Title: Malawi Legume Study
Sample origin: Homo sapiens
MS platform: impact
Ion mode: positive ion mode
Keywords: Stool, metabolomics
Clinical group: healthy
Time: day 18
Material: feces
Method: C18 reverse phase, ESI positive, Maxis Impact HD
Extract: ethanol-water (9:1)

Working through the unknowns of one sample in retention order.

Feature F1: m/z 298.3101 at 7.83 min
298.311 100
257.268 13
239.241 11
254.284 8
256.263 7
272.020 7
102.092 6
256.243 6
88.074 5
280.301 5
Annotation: Ion C19H40NO+, likely [M+H]+ of C19H39NO; structure open.

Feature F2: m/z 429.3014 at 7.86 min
163.038 100 C9H7O3+
181.050 37 C9H9O4+
164.044 12
408.380 7
427.296 7
226.949 6
109.088 6
135.043 6
402.295 5
401.317 4
Annotation: Ion formula probably C27H41O4+. Estimated probability 0.80.

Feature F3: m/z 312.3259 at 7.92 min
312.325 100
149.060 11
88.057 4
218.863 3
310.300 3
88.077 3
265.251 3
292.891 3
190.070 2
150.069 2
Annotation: Ion formula probably C20H42NO+. A better scan would help confirm this.

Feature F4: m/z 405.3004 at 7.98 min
121.029 100 C7H5O2+
181.048 95 C9H9O4+
184.071 19
122.036 12
163.033 9
182.051 9
127.147 4 C9H19+
126.026 4
362.278 4
Annotation: Ion formula probably C25H41O4+. A better scan would help confirm this. Estimated probability 0.71.
Structure candidates for C25H40O4 [M+H]+, most likely first: hexadecyl 3-(3,4-dihydroxyphenyl)prop-2-enoate, CCCCCCCCCCCCCCCCOC(=O)C=Cc1ccc(O)c(O)c1 12%; bis(2-methylheptan-3-yl) 4-methylbenzene-1,2-dicarboxylate, CCCCC(OC(=O)c1ccc(C)cc1C(=O)OC(CCCC)C(C)C)C(C)C 5%; 3-(3,4-dioctoxyphenyl)prop-2-enoic acid, CCCCCCCCOc1ccc(C=CC(=O)O)cc1OCCCCCCCC 3%; none of these 80%

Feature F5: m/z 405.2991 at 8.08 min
163.039 100 C9H7O3+
181.049 83 C9H9O4+
184.072 15
182.054 13
405.300 9 C25H41O4+ precursor
164.041 8
135.048 7
Annotation: Ion formula probably C25H41O4+. A better scan would help confirm this. Estimated probability 0.75.
Structure candidates for C25H40O4 [M+H]+, most likely first: hexadecyl 3-(3,4-dihydroxyphenyl)prop-2-enoate, CCCCCCCCCCCCCCCCOC(=O)C=Cc1ccc(O)c(O)c1 10%; bis(2-methylheptan-3-yl) 4-methylbenzene-1,2-dicarboxylate, CCCCC(OC(=O)c1ccc(C)cc1C(=O)OC(CCCC)C(C)C)C(C)C 3%; none of these 87%

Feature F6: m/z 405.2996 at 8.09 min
181.049 100 C9H9O4+
163.038 99 C9H7O3+
182.054 12
164.041 11
135.046 5
Annotation: Ion C25H41O4+, likely [M+H]+ of C25H40O4; structure open. A better scan would help confirm this. Estimated probability 0.75.
Structure candidates for C25H40O4 [M+H]+, most likely first: hexadecyl 3-(3,4-dihydroxyphenyl)prop-2-enoate, CCCCCCCCCCCCCCCCOC(=O)C=Cc1ccc(O)c(O)c1 14%; bis(2-methylheptan-3-yl) 4-methylbenzene-1,2-dicarboxylate, CCCCC(OC(=O)c1ccc(C)cc1C(=O)OC(CCCC)C(C)C)C(C)C 6%; 3-(3,4-dioctoxyphenyl)prop-2-enoic acid, CCCCCCCCOc1ccc(C=CC(=O)O)cc1OCCCCCCCC 3%; none of these 77%

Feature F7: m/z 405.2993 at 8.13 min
163.038 100 C9H7O3+
181.049 79 C9H9O4+
164.042 17
182.053 9
145.028 6 C9H5O2+
135.045 6 C8H7O2+
Annotation: [M+H]+ of C25H40O4; a weak lead is hexadecyl 3-(3,4-dihydroxyphenyl)prop-2-enoate, CCCCCCCCCCCCCCCCOC(=O)C=Cc1ccc(O)c(O)c1 or something close to it. Estimated probability 0.59.
Structure candidates for C25H40O4 [M+H]+, most likely first: hexadecyl 3-(3,4-dihydroxyphenyl)prop-2-enoate, CCCCCCCCCCCCCCCCOC(=O)C=Cc1ccc(O)c(O)c1 59%; none of these 41%

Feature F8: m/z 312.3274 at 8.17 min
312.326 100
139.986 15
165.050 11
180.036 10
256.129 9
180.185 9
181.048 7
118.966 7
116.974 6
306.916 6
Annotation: Ion formula probably C20H42NO+. A better scan would help confirm this.

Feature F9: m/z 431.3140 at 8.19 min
163.039 100 C9H7O3+
181.047 58
164.048 14
83.084 8
182.049 8
97.100 6 C7H13+
135.038 6
161.054 4
Annotation: [M+H]+ of C27H42O4; a weak lead is CCCCCCCCC=CCCCCCCCCOC(=O)C=Cc1ccc(O)c(O)c1 or something close to it. Estimated probability 0.60.
Structure candidates for C27H42O4 [M+H]+, most likely first: CCCCCCCCC=CCCCCCCCCOC(=O)C=Cc1ccc(O)c(O)c1 60%; none of these 40%

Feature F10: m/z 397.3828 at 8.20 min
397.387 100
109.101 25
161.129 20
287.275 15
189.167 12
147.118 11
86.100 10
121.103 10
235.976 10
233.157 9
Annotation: Ion formula probably C29H49+.

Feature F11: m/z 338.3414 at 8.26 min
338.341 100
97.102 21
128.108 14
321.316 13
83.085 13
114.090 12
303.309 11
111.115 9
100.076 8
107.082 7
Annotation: Composition C22H44NO+; not identified further.

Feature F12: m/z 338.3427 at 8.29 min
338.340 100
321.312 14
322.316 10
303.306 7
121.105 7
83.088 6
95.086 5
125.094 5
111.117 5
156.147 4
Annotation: Composition C22H44NO+; not identified further.

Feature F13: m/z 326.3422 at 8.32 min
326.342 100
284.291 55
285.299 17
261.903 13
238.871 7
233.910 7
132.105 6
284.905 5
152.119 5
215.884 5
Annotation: Ion formula probably C21H44NO+. A better scan would help confirm this.

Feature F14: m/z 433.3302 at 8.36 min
121.029 100 C7H5O2+
181.049 55 C9H9O4+
433.334 34 C27H45O4+ precursor
163.040 22 C9H7O3+
122.032 19
252.874 10
85.102 9 C6H13+
90.973 8
274.969 8
431.350 7
Annotation: Ion formula probably C27H45O4+. Estimated probability 0.74.
Structure candidates for C27H44O4 [M+H]+, most likely first: 1-O-methyl 4-O-octadecyl benzene-1,4-dicarboxylate, CCCCCCCCCCCCCCCCCCOC(=O)c1ccc(C(=O)OC)cc1 13%; methyl 2-(4-octadecoxyphenyl)-2-oxoacetate, CCCCCCCCCCCCCCCCCCOc1ccc(C(=O)C(=O)OC)cc1 4%; octadecyl (E)-3-(3,4-dihydroxyphenyl)prop-2-enoate, CCCCCCCCCCCCCCCCCCOC(=O)C=Cc1ccc(O)c(O)c1 3%; none of these 80%

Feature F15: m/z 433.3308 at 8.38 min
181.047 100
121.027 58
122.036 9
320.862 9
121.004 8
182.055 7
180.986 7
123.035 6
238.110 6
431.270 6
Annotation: Ion formula probably C27H45O4+. Much of the strong signal is not assigned to this ion.

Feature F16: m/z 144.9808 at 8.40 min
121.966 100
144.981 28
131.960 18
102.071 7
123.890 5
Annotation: Ion formula probably C2H7ClO3P+. A better scan would help confirm this. Much of the strong signal is not assigned to this ion.

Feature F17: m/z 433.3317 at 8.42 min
121.028 100 C7H5O2+
181.050 65 C9H9O4+
433.330 19 C27H45O4+ precursor
90.978 8
184.892 7
182.049 5
85.101 5 C6H13+
Annotation: Ion formula probably C27H45O4+. Estimated probability 0.83.
Structure candidates for C27H44O4 [M+H]+, most likely first: 1-O-methyl 4-O-octadecyl benzene-1,4-dicarboxylate, CCCCCCCCCCCCCCCCCCOC(=O)c1ccc(C(=O)OC)cc1 10%; none of these 90%

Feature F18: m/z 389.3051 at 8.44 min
165.054 100 C9H9O3+
147.044 68 C9H7O2+
166.056 13
148.046 5
Annotation: [M+H]+ of C25H40O3; a weak lead is Hexadecyl 3-(4-hydroxyphenyl)prop-2-enoate, CCCCCCCCCCCCCCCCOC(=O)C=Cc1ccc(O)cc1 or something close to it. Likely class: Cinnamic acids and derivatives. Estimated probability 0.51.
Structure candidates for C25H40O3 [M+H]+, most likely first: Hexadecyl 3-(4-hydroxyphenyl)prop-2-enoate, CCCCCCCCCCCCCCCCOC(=O)C=Cc1ccc(O)cc1 51%; 3-(4-hexadecoxyphenyl)prop-2-enoic acid, CCCCCCCCCCCCCCCCOc1ccc(C=CC(=O)O)cc1 10%; none of these 39%

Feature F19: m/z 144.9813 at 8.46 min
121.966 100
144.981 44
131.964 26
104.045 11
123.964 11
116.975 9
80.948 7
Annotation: Likely inorganic or metal-containing ion. Estimated probability 0.80.

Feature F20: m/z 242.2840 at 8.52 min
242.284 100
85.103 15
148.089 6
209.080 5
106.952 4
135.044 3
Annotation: Composition C16H36N+; not identified further. A better scan would help confirm this.

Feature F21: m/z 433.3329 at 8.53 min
163.038 100 C9H7O3+
181.049 92 C9H9O4+
182.054 17
164.044 8
226.952 5
135.043 4 C8H7O2+
433.336 4 C27H45O4+ precursor
Annotation: Ion C27H45O4+, likely [M+H]+ of C27H44O4; structure open. Likely class: Cinnamic acids and derivatives. Estimated probability 0.73.
Structure candidates for C27H44O4 [M+H]+, most likely first: octadecyl (E)-3-(3,4-dihydroxyphenyl)prop-2-enoate, CCCCCCCCCCCCCCCCCCOC(=O)C=Cc1ccc(O)c(O)c1 48%; none of these 52%

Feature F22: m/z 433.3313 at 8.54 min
163.039 100 C9H7O3+
181.049 98 C9H9O4+
164.043 11
135.044 8 C8H7O2+
433.333 5 C27H45O4+ precursor
182.052 4
Annotation: Ion C27H45O4+, likely [M+H]+ of C27H44O4; structure open. Likely class: Cinnamic acids and derivatives. Estimated probability 0.74.
Structure candidates for C27H44O4 [M+H]+, most likely first: octadecyl (E)-3-(3,4-dihydroxyphenyl)prop-2-enoate, CCCCCCCCCCCCCCCCCCOC(=O)C=Cc1ccc(O)c(O)c1 48%; none of these 52%

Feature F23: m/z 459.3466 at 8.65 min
163.039 100 C9H7O3+
181.050 60 C9H9O4+
164.042 17
232.079 10
145.030 9
457.241 9
83.087 9 C6H11+
165.045 9
199.947 9
457.302 9
Annotation: Ion formula probably C29H47O4+. Estimated probability 0.79.

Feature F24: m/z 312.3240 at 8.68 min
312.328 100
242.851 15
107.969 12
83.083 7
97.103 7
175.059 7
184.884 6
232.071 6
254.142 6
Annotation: Ion formula probably C20H42NO+. A better scan would help confirm this.

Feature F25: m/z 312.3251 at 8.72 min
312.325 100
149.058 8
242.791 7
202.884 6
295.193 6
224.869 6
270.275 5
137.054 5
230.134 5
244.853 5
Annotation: Ion formula probably C20H42NO+. A better scan would help confirm this.

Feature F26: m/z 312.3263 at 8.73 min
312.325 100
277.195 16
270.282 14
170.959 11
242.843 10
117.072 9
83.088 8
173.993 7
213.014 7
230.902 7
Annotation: Ion formula probably C20H42NO+. A better scan would help confirm this.

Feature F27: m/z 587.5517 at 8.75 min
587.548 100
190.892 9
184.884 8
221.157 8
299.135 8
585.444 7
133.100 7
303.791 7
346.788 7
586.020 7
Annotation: Ion formula probably C36H72N2NaO2+. This ion alone may not settle the call.

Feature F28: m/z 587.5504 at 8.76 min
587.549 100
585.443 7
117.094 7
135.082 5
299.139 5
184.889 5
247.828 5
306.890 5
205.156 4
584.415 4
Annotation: Ion formula probably C36H72N2NaO2+. This ion alone may not settle the call.

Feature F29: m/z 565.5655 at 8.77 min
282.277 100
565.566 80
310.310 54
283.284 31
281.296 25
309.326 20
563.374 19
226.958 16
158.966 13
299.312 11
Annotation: Ion formula probably C36H73N2O2+.

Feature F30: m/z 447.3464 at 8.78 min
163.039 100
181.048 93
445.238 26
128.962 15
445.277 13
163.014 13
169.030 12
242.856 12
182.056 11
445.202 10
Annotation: Ion formula probably C28H47O4+.
